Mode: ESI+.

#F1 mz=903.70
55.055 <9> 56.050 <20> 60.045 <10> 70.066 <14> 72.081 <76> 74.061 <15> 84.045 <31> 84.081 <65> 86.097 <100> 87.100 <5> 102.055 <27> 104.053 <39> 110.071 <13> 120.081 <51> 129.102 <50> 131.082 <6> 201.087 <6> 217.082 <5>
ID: Low-mass fragments fit 131.082 C5H11N2O2+, 129.102 C6H13N2O+, 120.081 C8H10N+, 110.071 C5H8N3+, 102.055 C4H8NO2+, 86.097 C5H12N+, 84.081 C5H10N+, 84.045 C4H6NO+, 74.061 C3H8NO+, 72.081 C4H10N+, 70.066 C4H8N+, 60.045 C2H6NO+, 56.050 C3H6N+, 55.055 C4H7+. Often a marker: 120.081 (phenylalanine immonium), 86.097 (leucine or isoleucine immonium), 84.081 (lysine or pipecolate immonium); isomers are possible. No confident formula. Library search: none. It comes off at 4.3 min.

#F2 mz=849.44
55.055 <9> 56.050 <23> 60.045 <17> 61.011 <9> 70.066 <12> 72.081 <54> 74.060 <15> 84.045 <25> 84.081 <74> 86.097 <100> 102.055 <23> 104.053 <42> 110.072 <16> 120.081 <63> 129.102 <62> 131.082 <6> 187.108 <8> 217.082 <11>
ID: Low-mass fragments fit 131.082 C5H11N2O2+, 129.102 C6H13N2O+, 120.081 C8H10N+, 110.072 C5H8N3+, 102.055 C4H8NO2+, 86.097 C5H12N+, 84.081 C5H10N+, 84.045 C4H6NO+, 74.060 C3H8NO+, 72.081 C4H10N+, 70.066 C4H8N+, 60.045 C2H6NO+, 56.050 C3H6N+, 55.055 C4H7+. Often a marker: 120.081 (phenylalanine immonium), 110.072 (histidine immonium), 86.097 (leucine or isoleucine immonium); isomers are possible. No confident formula. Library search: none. It comes off at 4.3 min.

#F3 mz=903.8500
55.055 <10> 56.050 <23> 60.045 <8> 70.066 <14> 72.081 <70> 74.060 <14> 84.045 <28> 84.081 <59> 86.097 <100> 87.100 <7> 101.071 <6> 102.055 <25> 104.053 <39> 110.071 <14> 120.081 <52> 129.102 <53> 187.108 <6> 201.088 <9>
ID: Low-mass fragments fit 129.102 C6H13N2O+, 120.081 C8H10N+, 110.071 C5H8N3+, 102.055 C4H8NO2+, 101.071 C4H9N2O+, 86.097 C5H12N+, 84.081 C5H10N+, 84.045 C4H6NO+, 74.060 C3H8NO+, 72.081 C4H10N+, 70.066 C4H8N+, 60.045 C2H6NO+, 56.050 C3H6N+, 55.055 C4H7+. Often a marker: 120.081 (phenylalanine immonium), 86.097 (leucine or isoleucine immonium), 84.081 (lysine or pipecolate immonium); isomers are possible. No confident formula. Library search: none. It comes off at 4.3 min.

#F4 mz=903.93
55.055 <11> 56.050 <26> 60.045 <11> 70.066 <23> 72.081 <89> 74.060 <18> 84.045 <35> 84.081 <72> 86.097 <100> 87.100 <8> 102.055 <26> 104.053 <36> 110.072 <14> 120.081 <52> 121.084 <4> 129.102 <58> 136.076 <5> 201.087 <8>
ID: Low-mass fragments fit 129.102 C6H13N2O+, 120.081 C8H10N+, 110.072 C5H8N3+, 102.055 C4H8NO2+, 86.097 C5H12N+, 84.081 C5H10N+, 84.045 C4H6NO+, 74.060 C3H8NO+, 72.081 C4H10N+, 70.066 C4H8N+, 60.045 C2H6NO+, 56.050 C3H6N+, 55.055 C4H7+. Often a marker: 120.081 (phenylalanine immonium), 86.097 (leucine or isoleucine immonium), 84.081 (lysine or pipecolate immonium); isomers are possible. No confident formula. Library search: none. It comes off at 4.3 min.

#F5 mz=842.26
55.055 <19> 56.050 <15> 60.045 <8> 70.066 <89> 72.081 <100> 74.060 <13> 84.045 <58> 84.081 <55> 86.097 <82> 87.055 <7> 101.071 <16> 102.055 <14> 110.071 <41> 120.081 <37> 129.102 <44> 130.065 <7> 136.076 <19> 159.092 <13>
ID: Low-mass fragments fit 159.092 C10H11N2+, 136.076 C8H10NO+, 130.065 C9H8N+, 129.102 C6H13N2O+, 120.081 C8H10N+, 110.071 C5H8N3+, 102.055 C4H8NO2+, 101.071 C4H9N2O+, 87.055 C3H7N2O+, 86.097 C5H12N+, 84.081 C5H10N+, 84.045 C4H6NO+, 74.060 C3H8NO+, 72.081 C4H10N+, 70.066 C4H8N+, 60.045 C2H6NO+, 56.050 C3H6N+, 55.055 C4H7+. Often a marker: 136.076 (tyrosine immonium), 120.081 (phenylalanine immonium), 110.071 (histidine immonium); isomers are possible. No confident formula. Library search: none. It comes off at 4.5 min.

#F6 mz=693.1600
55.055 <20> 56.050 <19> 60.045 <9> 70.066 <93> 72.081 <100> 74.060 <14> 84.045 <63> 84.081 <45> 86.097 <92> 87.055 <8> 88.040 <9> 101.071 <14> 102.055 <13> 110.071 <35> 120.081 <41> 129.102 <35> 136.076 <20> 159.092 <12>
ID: Low-mass fragments fit 159.092 C10H11N2+, 136.076 C8H10NO+, 129.102 C6H13N2O+, 120.081 C8H10N+, 110.071 C5H8N3+, 102.055 C4H8NO2+, 101.071 C4H9N2O+, 88.040 C3H6NO2+, 87.055 C3H7N2O+, 86.097 C5H12N+, 84.081 C5H10N+, 84.045 C4H6NO+, 74.060 C3H8NO+, 72.081 C4H10N+, 70.066 C4H8N+, 60.045 C2H6NO+, 56.050 C3H6N+, 55.055 C4H7+. Often a marker: 136.076 (tyrosine immonium), 120.081 (phenylalanine immonium), 110.071 (histidine immonium); isomers are possible. No confident formula. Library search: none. It comes off at 4.7 min.

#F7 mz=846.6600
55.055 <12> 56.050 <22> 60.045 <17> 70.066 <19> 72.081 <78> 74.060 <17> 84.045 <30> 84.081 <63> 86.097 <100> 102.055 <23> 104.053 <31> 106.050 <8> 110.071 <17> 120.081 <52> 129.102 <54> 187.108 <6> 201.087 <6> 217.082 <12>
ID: Low-mass fragments fit 129.102 C6H13N2O+, 120.081 C8H10N+, 110.071 C5H8N3+, 106.050 C3H8NO3+, 102.055 C4H8NO2+, 86.097 C5H12N+, 84.081 C5H10N+, 84.045 C4H6NO+, 74.060 C3H8NO+, 72.081 C4H10N+, 70.066 C4H8N+, 60.045 C2H6NO+, 56.050 C3H6N+, 55.055 C4H7+. Often a marker: 120.081 (phenylalanine immonium), 110.071 (histidine immonium), 86.097 (leucine or isoleucine immonium); isomers are possible. No confident formula. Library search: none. It comes off at 4.7 min.

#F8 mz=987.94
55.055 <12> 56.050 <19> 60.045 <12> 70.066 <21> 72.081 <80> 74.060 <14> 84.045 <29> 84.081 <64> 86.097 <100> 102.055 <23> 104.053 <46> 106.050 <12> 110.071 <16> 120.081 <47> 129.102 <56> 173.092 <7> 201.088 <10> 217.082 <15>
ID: Low-mass fragments fit 173.092 C7H13N2O3+, 129.102 C6H13N2O+, 120.081 C8H10N+, 110.071 C5H8N3+, 106.050 C3H8NO3+, 102.055 C4H8NO2+, 86.097 C5H12N+, 84.081 C5H10N+, 84.045 C4H6NO+, 74.060 C3H8NO+, 72.081 C4H10N+, 70.066 C4H8N+, 60.045 C2H6NO+, 56.050 C3H6N+, 55.055 C4H7+. Often a marker: 120.081 (phenylalanine immonium), 110.071 (histidine immonium), 86.097 (leucine or isoleucine immonium); isomers are possible. No confident formula. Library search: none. It comes off at 4.7 min.

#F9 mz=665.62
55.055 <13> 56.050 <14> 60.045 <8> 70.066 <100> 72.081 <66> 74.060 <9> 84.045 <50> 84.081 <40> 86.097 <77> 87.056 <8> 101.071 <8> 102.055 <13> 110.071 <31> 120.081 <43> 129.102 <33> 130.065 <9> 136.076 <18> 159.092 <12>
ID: Low-mass fragments fit 159.092 C10H11N2+, 136.076 C8H10NO+, 130.065 C9H8N+, 129.102 C6H13N2O+, 120.081 C8H10N+, 110.071 C5H8N3+, 102.055 C4H8NO2+, 101.071 C4H9N2O+, 87.056 C3H7N2O+, 86.097 C5H12N+, 84.081 C5H10N+, 84.045 C4H6NO+, 74.060 C3H8NO+, 72.081 C4H10N+, 70.066 C4H8N+, 60.045 C2H6NO+, 56.050 C3H6N+, 55.055 C4H7+. Often a marker: 136.076 (tyrosine immonium), 120.081 (phenylalanine immonium), 110.071 (histidine immonium); isomers are possible. No confident formula. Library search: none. It comes off at 4.7 min.

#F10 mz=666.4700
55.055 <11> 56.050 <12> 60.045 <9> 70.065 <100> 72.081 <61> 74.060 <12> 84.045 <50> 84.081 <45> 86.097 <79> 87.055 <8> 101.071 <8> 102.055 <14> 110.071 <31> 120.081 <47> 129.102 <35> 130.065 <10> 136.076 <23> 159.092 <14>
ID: Low-mass fragments fit 159.092 C10H11N2+, 136.076 C8H10NO+, 130.065 C9H8N+, 129.102 C6H13N2O+, 120.081 C8H10N+, 110.071 C5H8N3+, 102.055 C4H8NO2+, 101.071 C4H9N2O+, 87.055 C3H7N2O+, 86.097 C5H12N+, 84.081 C5H10N+, 84.045 C4H6NO+, 74.060 C3H8NO+, 72.081 C4H10N+, 70.065 C4H8N+, 60.045 C2H6NO+, 56.050 C3H6N+, 55.055 C4H7+. Often a marker: 136.076 (tyrosine immonium), 120.081 (phenylalanine immonium), 110.071 (histidine immonium); isomers are possible. No confident formula. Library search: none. It comes off at 4.7 min.

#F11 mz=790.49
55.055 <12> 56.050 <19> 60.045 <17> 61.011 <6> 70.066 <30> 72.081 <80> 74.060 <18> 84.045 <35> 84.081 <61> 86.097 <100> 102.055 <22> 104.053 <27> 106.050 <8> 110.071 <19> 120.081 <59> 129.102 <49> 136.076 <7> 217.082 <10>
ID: Low-mass fragments fit 136.076 C8H10NO+, 129.102 C6H13N2O+, 120.081 C8H10N+, 110.071 C5H8N3+, 106.050 C3H8NO3+, 102.055 C4H8NO2+, 86.097 C5H12N+, 84.081 C5H10N+, 84.045 C4H6NO+, 74.060 C3H8NO+, 72.081 C4H10N+, 70.066 C4H8N+, 60.045 C2H6NO+, 56.050 C3H6N+, 55.055 C4H7+. Often a marker: 120.081 (phenylalanine immonium), 110.071 (histidine immonium), 86.097 (leucine or isoleucine immonium); isomers are possible. No confident formula. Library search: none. It comes off at 4.8 min.

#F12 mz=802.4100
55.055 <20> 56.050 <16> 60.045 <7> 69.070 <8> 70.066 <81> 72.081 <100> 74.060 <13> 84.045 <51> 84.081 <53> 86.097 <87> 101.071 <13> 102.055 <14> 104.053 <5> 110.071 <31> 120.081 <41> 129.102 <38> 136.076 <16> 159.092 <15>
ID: Low-mass fragments fit 159.092 C10H11N2+, 136.076 C8H10NO+, 129.102 C6H13N2O+, 120.081 C8H10N+, 110.071 C5H8N3+, 102.055 C4H8NO2+, 101.071 C4H9N2O+, 86.097 C5H12N+, 84.081 C5H10N+, 84.045 C4H6NO+, 74.060 C3H8NO+, 72.081 C4H10N+, 70.066 C4H8N+, 69.070 C5H9+, 60.045 C2H6NO+, 56.050 C3H6N+, 55.055 C4H7+. Often a marker: 136.076 (tyrosine immonium), 120.081 (phenylalanine immonium), 110.071 (histidine immonium); isomers are possible. No confident formula. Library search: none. It comes off at 4.8 min.

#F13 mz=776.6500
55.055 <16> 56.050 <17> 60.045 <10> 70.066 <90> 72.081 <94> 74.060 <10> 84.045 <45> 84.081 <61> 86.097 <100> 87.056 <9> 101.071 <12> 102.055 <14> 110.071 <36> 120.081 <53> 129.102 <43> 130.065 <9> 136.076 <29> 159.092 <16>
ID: Low-mass fragments fit 159.092 C10H11N2+, 136.076 C8H10NO+, 130.065 C9H8N+, 129.102 C6H13N2O+, 120.081 C8H10N+, 110.071 C5H8N3+, 102.055 C4H8NO2+, 101.071 C4H9N2O+, 87.056 C3H7N2O+, 86.097 C5H12N+, 84.081 C5H10N+, 84.045 C4H6NO+, 74.060 C3H8NO+, 72.081 C4H10N+, 70.066 C4H8N+, 60.045 C2H6NO+, 56.050 C3H6N+, 55.055 C4H7+. Often a marker: 159.092 (tryptophan immonium), 136.076 (tyrosine immonium), 120.081 (phenylalanine immonium); isomers are possible. No confident formula. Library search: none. It comes off at 4.8 min.

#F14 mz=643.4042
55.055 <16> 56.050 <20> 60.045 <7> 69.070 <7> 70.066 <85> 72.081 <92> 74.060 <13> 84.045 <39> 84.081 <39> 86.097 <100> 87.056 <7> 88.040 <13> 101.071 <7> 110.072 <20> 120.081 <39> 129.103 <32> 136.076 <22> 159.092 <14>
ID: Low-mass fragments fit 159.092 C10H11N2+, 136.076 C8H10NO+, 129.103 C6H13N2O+, 120.081 C8H10N+, 110.072 C5H8N3+, 101.071 C4H9N2O+, 88.040 C3H6NO2+, 87.056 C3H7N2O+, 86.097 C5H12N+, 84.081 C5H10N+, 84.045 C4H6NO+, 74.060 C3H8NO+, 72.081 C4H10N+, 70.066 C4H8N+, 69.070 C5H9+, 60.045 C2H6NO+, 56.050 C3H6N+, 55.055 C4H7+. Often a marker: 136.076 (tyrosine immonium), 120.081 (phenylalanine immonium), 110.072 (histidine immonium); isomers are possible. No confident formula. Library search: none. It comes off at 4.8 min.

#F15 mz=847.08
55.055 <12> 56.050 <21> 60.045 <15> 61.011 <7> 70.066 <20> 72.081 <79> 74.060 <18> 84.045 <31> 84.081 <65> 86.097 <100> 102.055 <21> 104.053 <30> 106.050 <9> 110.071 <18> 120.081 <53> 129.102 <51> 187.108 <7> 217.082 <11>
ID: Low-mass fragments fit 129.102 C6H13N2O+, 120.081 C8H10N+, 110.071 C5H8N3+, 106.050 C3H8NO3+, 102.055 C4H8NO2+, 86.097 C5H12N+, 84.081 C5H10N+, 84.045 C4H6NO+, 74.060 C3H8NO+, 72.081 C4H10N+, 70.066 C4H8N+, 60.045 C2H6NO+, 56.050 C3H6N+, 55.055 C4H7+. Often a marker: 120.081 (phenylalanine immonium), 110.071 (histidine immonium), 86.097 (leucine or isoleucine immonium); isomers are possible. No confident formula. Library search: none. It comes off at 4.8 min.

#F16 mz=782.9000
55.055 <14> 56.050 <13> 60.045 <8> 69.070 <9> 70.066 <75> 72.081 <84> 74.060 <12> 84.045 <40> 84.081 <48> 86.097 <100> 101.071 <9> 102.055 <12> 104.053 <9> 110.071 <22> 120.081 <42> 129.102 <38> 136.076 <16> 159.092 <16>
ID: Low-mass fragments fit 159.092 C10H11N2+, 136.076 C8H10NO+, 129.102 C6H13N2O+, 120.081 C8H10N+, 110.071 C5H8N3+, 102.055 C4H8NO2+, 101.071 C4H9N2O+, 86.097 C5H12N+, 84.081 C5H10N+, 84.045 C4H6NO+, 74.060 C3H8NO+, 72.081 C4H10N+, 70.066 C4H8N+, 69.070 C5H9+, 60.045 C2H6NO+, 56.050 C3H6N+, 55.055 C4H7+. Often a marker: 159.092 (tryptophan immonium), 136.076 (tyrosine immonium), 120.081 (phenylalanine immonium); isomers are possible. No confident formula. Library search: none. It comes off at 4.8 min.

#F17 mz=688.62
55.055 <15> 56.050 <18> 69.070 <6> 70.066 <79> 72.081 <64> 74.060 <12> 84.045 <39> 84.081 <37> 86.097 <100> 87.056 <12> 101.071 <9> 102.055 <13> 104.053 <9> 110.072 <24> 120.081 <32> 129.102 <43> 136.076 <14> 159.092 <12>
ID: Low-mass fragments fit 159.092 C10H11N2+, 136.076 C8H10NO+, 129.102 C6H13N2O+, 120.081 C8H10N+, 110.072 C5H8N3+, 102.055 C4H8NO2+, 101.071 C4H9N2O+, 87.056 C3H7N2O+, 86.097 C5H12N+, 84.081 C5H10N+, 84.045 C4H6NO+, 74.060 C3H8NO+, 72.081 C4H10N+, 70.066 C4H8N+, 69.070 C5H9+, 56.050 C3H6N+, 55.055 C4H7+. Often a marker: 120.081 (phenylalanine immonium), 110.072 (histidine immonium), 86.097 (leucine or isoleucine immonium); isomers are possible. No confident formula. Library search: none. It comes off at 4.9 min.

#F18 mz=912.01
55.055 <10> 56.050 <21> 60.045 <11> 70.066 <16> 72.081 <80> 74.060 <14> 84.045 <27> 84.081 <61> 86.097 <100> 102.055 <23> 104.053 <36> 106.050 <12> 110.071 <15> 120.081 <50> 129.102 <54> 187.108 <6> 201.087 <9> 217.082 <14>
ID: Low-mass fragments fit 129.102 C6H13N2O+, 120.081 C8H10N+, 110.071 C5H8N3+, 106.050 C3H8NO3+, 102.055 C4H8NO2+, 86.097 C5H12N+, 84.081 C5H10N+, 84.045 C4H6NO+, 74.060 C3H8NO+, 72.081 C4H10N+, 70.066 C4H8N+, 60.045 C2H6NO+, 56.050 C3H6N+, 55.055 C4H7+. Often a marker: 120.081 (phenylalanine immonium), 110.071 (histidine immonium), 86.097 (leucine or isoleucine immonium); isomers are possible. No confident formula. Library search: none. It comes off at 4.9 min.

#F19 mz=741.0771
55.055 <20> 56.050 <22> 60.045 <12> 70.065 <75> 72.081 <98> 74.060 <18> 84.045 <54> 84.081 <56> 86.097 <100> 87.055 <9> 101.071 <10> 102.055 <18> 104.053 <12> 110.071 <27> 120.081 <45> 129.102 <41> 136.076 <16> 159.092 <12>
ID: Low-mass fragments fit 159.092 C10H11N2+, 136.076 C8H10NO+, 129.102 C6H13N2O+, 120.081 C8H10N+, 110.071 C5H8N3+, 102.055 C4H8NO2+, 101.071 C4H9N2O+, 87.055 C3H7N2O+, 86.097 C5H12N+, 84.081 C5H10N+, 84.045 C4H6NO+, 74.060 C3H8NO+, 72.081 C4H10N+, 70.065 C4H8N+, 60.045 C2H6NO+, 56.050 C3H6N+, 55.055 C4H7+. Often a marker: 136.076 (tyrosine immonium), 120.081 (phenylalanine immonium), 110.071 (histidine immonium); isomers are possible. No confident formula. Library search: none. It comes off at 4.9 min.

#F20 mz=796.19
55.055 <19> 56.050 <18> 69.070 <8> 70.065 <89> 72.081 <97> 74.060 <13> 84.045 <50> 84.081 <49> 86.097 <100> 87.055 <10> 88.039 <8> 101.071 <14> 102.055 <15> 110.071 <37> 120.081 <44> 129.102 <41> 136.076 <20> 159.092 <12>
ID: Low-mass fragments fit 159.092 C10H11N2+, 136.076 C8H10NO+, 129.102 C6H13N2O+, 120.081 C8H10N+, 110.071 C5H8N3+, 102.055 C4H8NO2+, 101.071 C4H9N2O+, 88.039 C3H6NO2+, 87.055 C3H7N2O+, 86.097 C5H12N+, 84.081 C5H10N+, 84.045 C4H6NO+, 74.060 C3H8NO+, 72.081 C4H10N+, 70.065 C4H8N+, 69.070 C5H9+, 56.050 C3H6N+, 55.055 C4H7+. Often a marker: 136.076 (tyrosine immonium), 120.081 (phenylalanine immonium), 110.071 (histidine immonium); isomers are possible. No confident formula. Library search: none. It comes off at 4.9 min.

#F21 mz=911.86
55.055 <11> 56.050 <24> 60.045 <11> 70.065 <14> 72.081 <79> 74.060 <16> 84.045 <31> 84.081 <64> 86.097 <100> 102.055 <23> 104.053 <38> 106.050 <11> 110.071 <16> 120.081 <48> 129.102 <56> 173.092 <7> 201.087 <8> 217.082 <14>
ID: Low-mass fragments fit 173.092 C7H13N2O3+, 129.102 C6H13N2O+, 120.081 C8H10N+, 110.071 C5H8N3+, 106.050 C3H8NO3+, 102.055 C4H8NO2+, 86.097 C5H12N+, 84.081 C5H10N+, 84.045 C4H6NO+, 74.060 C3H8NO+, 72.081 C4H10N+, 70.065 C4H8N+, 60.045 C2H6NO+, 56.050 C3H6N+, 55.055 C4H7+. Often a marker: 120.081 (phenylalanine immonium), 110.071 (histidine immonium), 86.097 (leucine or isoleucine immonium); isomers are possible. No confident formula. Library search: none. It comes off at 4.9 min.

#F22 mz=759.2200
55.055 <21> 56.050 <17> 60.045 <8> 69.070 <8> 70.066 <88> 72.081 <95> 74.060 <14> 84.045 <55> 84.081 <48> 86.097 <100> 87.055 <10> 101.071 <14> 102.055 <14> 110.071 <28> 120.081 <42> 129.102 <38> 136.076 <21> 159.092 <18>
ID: Low-mass fragments fit 159.092 C10H11N2+, 136.076 C8H10NO+, 129.102 C6H13N2O+, 120.081 C8H10N+, 110.071 C5H8N3+, 102.055 C4H8NO2+, 101.071 C4H9N2O+, 87.055 C3H7N2O+, 86.097 C5H12N+, 84.081 C5H10N+, 84.045 C4H6NO+, 74.060 C3H8NO+, 72.081 C4H10N+, 70.066 C4H8N+, 69.070 C5H9+, 60.045 C2H6NO+, 56.050 C3H6N+, 55.055 C4H7+. Often a marker: 159.092 (tryptophan immonium), 136.076 (tyrosine immonium), 120.081 (phenylalanine immonium); isomers are possible. No confident formula. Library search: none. It comes off at 5.0 min.

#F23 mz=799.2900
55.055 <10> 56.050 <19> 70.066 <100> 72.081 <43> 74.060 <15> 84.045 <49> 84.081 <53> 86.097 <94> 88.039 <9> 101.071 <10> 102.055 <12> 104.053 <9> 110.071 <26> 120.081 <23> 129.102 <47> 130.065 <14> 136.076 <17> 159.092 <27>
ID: Low-mass fragments fit 159.092 C10H11N2+, 136.076 C8H10NO+, 130.065 C9H8N+, 129.102 C6H13N2O+, 120.081 C8H10N+, 110.071 C5H8N3+, 102.055 C4H8NO2+, 101.071 C4H9N2O+, 88.039 C3H6NO2+, 86.097 C5H12N+, 84.081 C5H10N+, 84.045 C4H6NO+, 74.060 C3H8NO+, 72.081 C4H10N+, 70.066 C4H8N+, 56.050 C3H6N+, 55.055 C4H7+. Often a marker: 159.092 (tryptophan immonium), 136.076 (tyrosine immonium), 120.081 (phenylalanine immonium); isomers are possible. No confident formula. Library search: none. It comes off at 5.0 min.

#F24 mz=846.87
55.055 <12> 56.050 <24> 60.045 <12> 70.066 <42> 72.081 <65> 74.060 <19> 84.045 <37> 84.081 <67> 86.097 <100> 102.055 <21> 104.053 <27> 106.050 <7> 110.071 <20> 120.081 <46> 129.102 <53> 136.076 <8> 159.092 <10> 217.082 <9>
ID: Low-mass fragments fit 159.092 C10H11N2+, 136.076 C8H10NO+, 129.102 C6H13N2O+, 120.081 C8H10N+, 110.071 C5H8N3+, 106.050 C3H8NO3+, 102.055 C4H8NO2+, 86.097 C5H12N+, 84.081 C5H10N+, 84.045 C4H6NO+, 74.060 C3H8NO+, 72.081 C4H10N+, 70.066 C4H8N+, 60.045 C2H6NO+, 56.050 C3H6N+, 55.055 C4H7+. Often a marker: 120.081 (phenylalanine immonium), 110.071 (histidine immonium), 86.097 (leucine or isoleucine immonium); isomers are possible. No confident formula. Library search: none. It comes off at 5.0 min.

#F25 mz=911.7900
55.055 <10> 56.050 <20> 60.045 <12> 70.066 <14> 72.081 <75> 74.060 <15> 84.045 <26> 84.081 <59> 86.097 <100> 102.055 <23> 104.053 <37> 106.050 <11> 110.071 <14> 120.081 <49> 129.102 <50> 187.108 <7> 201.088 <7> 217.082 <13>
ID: Low-mass fragments fit 129.102 C6H13N2O+, 120.081 C8H10N+, 110.071 C5H8N3+, 106.050 C3H8NO3+, 102.055 C4H8NO2+, 86.097 C5H12N+, 84.081 C5H10N+, 84.045 C4H6NO+, 74.060 C3H8NO+, 72.081 C4H10N+, 70.066 C4H8N+, 60.045 C2H6NO+, 56.050 C3H6N+, 55.055 C4H7+. Often a marker: 120.081 (phenylalanine immonium), 86.097 (leucine or isoleucine immonium), 84.081 (lysine or pipecolate immonium); isomers are possible. No confident formula. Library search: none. It comes off at 5.1 min.

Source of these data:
Organism: Mus musculus
Acquired on: Q Exactive
Preparation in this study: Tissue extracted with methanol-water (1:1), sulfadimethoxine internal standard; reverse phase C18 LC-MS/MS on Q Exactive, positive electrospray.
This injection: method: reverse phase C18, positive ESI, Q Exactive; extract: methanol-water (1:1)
Title: ABX 3D Mouse Plates 1-16
MassIVE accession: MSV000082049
